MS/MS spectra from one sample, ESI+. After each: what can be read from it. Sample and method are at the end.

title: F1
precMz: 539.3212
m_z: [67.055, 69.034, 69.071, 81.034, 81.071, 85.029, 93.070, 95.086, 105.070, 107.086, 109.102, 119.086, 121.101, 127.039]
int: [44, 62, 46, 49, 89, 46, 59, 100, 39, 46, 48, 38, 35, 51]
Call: Tentative composition C29H47O9+. CE 27.5.
Peak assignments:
67.055: C5H7+
69.034: C4H5O+
69.071: C5H9+
81.034: C5H5O+
81.071: C6H9+
85.029: C4H5O2+
93.070: C7H9+
95.086: C7H11+
105.070: C8H9+
107.086: C8H11+
109.102: C8H13+
119.086: C9H11+
121.101: C9H13+
127.039: C6H7O3+

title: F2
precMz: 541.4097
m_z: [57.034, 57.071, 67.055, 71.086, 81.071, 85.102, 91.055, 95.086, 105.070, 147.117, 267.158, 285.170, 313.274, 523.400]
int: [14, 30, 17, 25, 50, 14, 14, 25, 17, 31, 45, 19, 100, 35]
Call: Likely formula C31H56O7 ([M+H]+, ion C31H57O7+). CE 27.5.
Peak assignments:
57.034: C3H5O+
57.071: C4H9+
67.055: C5H7+
71.086: C5H11+
81.071: C6H9+
85.102: C6H13+
91.055: C7H7+
95.086: C7H11+
105.070: C8H9+
147.117: C11H15+
285.170: C15H25O5+
313.274: C19H37O3+
523.400: C31H55O6+ (loss of H2O)

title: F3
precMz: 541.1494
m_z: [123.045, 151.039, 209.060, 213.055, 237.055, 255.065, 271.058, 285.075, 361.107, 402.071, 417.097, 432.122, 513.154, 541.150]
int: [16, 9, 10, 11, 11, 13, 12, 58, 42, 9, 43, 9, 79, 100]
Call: Tentative composition C31H25O9+. CE 27.5.
Peak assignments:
123.045: C7H7O2+
151.039: C8H7O3+
209.060: C14H9O2+
213.055: C13H9O3+
237.055: C15H9O3+
255.065: C15H11O4+
285.075: C16H13O5+
361.107: C22H17O5+
417.097: C24H17O7+
432.122: C25H20O7+•
513.154: C30H25O8+ (loss of CO)
541.150: C31H25O9+ (precursor)

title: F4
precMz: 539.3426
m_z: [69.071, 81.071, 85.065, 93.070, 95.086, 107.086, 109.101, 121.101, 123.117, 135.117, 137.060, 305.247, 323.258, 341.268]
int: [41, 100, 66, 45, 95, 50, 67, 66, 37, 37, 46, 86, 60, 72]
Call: Small ions: 135.117 C10H15+, 123.117 C9H15+, 121.101 C9H13+, 109.101 C8H13+, 107.086 C8H11+, 95.086 C7H11+, 93.070 C7H9+, 85.065 C5H9O+, 81.071 C6H9+. CE 27.5.

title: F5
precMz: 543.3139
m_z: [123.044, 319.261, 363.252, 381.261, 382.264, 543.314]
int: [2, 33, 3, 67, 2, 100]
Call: Tentative composition C26H48NaO10+. CE 27.5.
Peak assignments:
319.261: C19H36NaO2+
381.261: C20H38NaO5+
543.314: C26H48NaO10+ (precursor)

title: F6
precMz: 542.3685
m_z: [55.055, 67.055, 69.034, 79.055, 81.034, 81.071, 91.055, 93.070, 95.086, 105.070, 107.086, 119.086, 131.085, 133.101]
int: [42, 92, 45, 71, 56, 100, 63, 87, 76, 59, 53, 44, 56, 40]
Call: Likely formula C29H48O8 ([M+NH4]+, ion C29H52NO8+). CE 27.5.
Peak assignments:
55.055: C4H7+
67.055: C5H7+
69.034: C4H5O+
79.055: C6H7+
81.034: C5H5O+
81.071: C6H9+
91.055: C7H7+
93.070: C7H9+
95.086: C7H11+
105.070: C8H9+
107.086: C8H11+
119.086: C9H11+
131.085: C10H11+
133.101: C10H13+

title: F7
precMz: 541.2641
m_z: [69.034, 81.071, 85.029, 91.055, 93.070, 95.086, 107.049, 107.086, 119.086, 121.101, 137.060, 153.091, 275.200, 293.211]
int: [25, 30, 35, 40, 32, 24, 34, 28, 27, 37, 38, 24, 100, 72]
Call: Likely formula C27H40O11 ([M+H]+, ion C27H41O11+). CE 27.5.
Peak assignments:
69.034: C4H5O+
81.071: C6H9+
85.029: C4H5O2+
91.055: C7H7+
93.070: C7H9+
95.086: C7H11+
107.049: C7H7O+
107.086: C8H11+
119.086: C9H11+
121.101: C9H13+
137.060: C8H9O2+
153.091: C9H13O2+
275.200: C18H27O2+
293.211: C18H29O3+

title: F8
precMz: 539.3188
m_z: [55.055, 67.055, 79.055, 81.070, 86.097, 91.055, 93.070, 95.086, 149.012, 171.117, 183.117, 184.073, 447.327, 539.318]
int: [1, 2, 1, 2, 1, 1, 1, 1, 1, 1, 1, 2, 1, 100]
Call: Small ions: 171.117 C13H15+, 95.086 C7H11+, 93.070 C7H9+, 91.055 C7H7+, 86.097 C5H12N+, 81.070 C6H9+, 79.055 C6H7+. CE 27.5.

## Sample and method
Species named by the depositors: Lespedeza thunbergii subsp. Formosa
Acquired on: Q Exactive
Data set: Reference metabolome of Lespedeza thunbergii subsp. Formosa, several tissues, redundant spectra removed
